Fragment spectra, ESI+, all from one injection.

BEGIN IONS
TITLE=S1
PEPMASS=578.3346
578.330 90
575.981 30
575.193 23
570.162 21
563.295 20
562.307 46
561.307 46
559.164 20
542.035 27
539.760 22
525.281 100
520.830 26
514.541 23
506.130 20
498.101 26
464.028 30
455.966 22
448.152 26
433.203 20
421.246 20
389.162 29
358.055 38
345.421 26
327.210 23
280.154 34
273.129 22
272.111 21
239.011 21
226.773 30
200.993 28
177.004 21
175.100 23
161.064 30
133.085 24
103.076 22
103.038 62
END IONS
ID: Precursor loses NH3 to 561.307. Small ions: 103.038 C4H7O3+. tR 2.8 min.

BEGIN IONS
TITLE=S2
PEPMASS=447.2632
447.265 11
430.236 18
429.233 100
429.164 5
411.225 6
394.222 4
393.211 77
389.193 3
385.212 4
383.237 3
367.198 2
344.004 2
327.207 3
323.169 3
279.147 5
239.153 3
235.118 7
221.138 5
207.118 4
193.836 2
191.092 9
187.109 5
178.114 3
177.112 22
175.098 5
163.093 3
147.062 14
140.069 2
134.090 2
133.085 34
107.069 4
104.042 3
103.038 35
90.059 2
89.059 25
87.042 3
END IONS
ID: Small ions: 89.059 C4H9O2+. Formula candidates: C20H39N4O5S+ 0.29. tR 2.5 min.

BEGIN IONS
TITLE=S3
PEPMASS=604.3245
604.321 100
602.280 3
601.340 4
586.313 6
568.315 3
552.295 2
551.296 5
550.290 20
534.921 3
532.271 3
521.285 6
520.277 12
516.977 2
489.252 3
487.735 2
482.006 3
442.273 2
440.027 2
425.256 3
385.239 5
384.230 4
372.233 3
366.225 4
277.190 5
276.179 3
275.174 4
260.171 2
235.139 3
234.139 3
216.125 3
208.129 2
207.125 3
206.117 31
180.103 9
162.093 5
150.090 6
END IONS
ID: Precursor loses H2O to 586.313, 3 H2O to 550.290. Formula candidates: C29H51NO10P+ 0.62; C31H46N3O9+ 0.13. If right, neutral C29H50NO10P, [M+H]+. Under C29H51NO10P+: main product ions: 586.313 C29H49NO9P+, 532.271 C25H43NO9P+, 521.285 C25H46O9P+, 442.273 C23H41NO5P+, 384.230 C20H35NO4P+, 372.233 C19H35NO4P+, 276.179 C13H26NO5+, 216.125 C10H18NO4+, 206.117 C12H16NO2+, 180.103 C10H14NO2+, 150.090 C9H12NO+. tR 2.5 min.

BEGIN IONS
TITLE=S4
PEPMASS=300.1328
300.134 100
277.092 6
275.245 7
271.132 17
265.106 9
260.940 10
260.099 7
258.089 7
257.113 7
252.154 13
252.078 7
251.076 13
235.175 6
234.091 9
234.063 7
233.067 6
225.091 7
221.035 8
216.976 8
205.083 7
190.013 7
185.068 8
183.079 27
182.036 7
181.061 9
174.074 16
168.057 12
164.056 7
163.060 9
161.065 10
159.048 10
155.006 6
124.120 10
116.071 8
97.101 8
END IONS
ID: Small ions: 116.071 C5H10NO2+, 97.101 C7H13+. tR 2.8 min.

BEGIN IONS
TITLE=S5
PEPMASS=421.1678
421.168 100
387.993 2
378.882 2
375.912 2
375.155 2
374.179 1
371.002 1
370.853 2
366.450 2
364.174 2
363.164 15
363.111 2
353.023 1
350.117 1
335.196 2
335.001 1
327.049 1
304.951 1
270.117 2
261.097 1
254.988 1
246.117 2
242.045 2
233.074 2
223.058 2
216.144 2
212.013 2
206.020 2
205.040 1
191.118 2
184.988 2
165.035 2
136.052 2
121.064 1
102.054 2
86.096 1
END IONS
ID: Small ions: 102.054 C4H8NO2+, 86.096 C5H12N+. tR 2.4 min.

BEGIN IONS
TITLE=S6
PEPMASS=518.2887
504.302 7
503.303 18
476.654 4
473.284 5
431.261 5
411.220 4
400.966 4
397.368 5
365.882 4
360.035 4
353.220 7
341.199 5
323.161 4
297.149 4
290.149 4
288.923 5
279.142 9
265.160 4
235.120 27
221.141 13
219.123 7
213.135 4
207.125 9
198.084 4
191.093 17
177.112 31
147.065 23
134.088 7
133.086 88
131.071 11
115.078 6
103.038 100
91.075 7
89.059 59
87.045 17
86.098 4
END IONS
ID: Small ions: 91.075 C4H11O2+, 89.059 C4H9O2+, 87.045 C4H7O2+. tR 2.7 min.

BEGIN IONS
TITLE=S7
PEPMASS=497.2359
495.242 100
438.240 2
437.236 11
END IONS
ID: Tentative composition C20H42KO11+. This ion alone may not settle the call. Much of the strong signal is not assigned to this ion. tR 2.6 min.

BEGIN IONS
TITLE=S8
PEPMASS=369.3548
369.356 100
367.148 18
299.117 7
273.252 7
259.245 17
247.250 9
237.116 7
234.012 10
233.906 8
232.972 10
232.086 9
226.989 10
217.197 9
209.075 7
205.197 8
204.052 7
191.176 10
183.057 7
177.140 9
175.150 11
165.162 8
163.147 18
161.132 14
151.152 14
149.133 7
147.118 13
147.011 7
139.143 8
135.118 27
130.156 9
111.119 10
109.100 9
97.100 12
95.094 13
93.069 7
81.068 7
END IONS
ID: Small ions: 149.133 C11H17+, 147.118 C11H15+, 135.118 C10H15+. tR 10.1 min.

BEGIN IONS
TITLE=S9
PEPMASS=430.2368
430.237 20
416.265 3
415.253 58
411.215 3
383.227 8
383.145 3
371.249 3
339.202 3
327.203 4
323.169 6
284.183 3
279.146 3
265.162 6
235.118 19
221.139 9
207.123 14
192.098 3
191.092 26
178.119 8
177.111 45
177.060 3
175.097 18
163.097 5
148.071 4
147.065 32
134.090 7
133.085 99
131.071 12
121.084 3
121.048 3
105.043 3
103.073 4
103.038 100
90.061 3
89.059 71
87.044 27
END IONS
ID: Small ions: 103.038 C4H7O3+, 89.059 C4H9O2+, 87.044 C4H7O2+. tR 2.5 min.

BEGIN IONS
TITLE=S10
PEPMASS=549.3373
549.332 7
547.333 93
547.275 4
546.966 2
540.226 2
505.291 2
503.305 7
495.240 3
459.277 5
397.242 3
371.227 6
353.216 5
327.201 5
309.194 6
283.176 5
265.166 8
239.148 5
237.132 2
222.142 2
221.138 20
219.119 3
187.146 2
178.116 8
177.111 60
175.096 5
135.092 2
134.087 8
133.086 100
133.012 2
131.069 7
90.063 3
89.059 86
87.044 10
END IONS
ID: Small ions: 89.059 C4H9O2+, 87.044 C4H7O2+. tR 2.7 min.

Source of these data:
Species: Homo sapiens
MS platform: impact
Preparation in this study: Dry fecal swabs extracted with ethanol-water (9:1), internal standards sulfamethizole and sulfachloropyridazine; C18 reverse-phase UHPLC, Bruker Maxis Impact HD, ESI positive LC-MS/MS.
Run details: method: C18 reverse phase, ESI positive, Maxis Impact HD; material: feces; clinical group: healthy; time: day 18; extract: ethanol-water (9:1)
Dataset: Malawi Legume Study
